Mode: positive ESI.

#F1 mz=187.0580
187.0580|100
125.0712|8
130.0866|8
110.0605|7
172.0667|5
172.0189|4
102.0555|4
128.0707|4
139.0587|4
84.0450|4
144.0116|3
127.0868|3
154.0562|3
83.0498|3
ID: Small ions: 110.0605 C6H8NO+, 84.0450 C4H6NO+. No formula scored well. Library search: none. RT 0.6 min.

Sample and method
Source given for the study: environmental samples
MS platform: Q Exactive
Preparation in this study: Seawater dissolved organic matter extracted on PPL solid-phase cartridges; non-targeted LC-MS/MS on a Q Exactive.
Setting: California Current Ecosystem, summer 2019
Extract: PPL solid-phase extraction
Material: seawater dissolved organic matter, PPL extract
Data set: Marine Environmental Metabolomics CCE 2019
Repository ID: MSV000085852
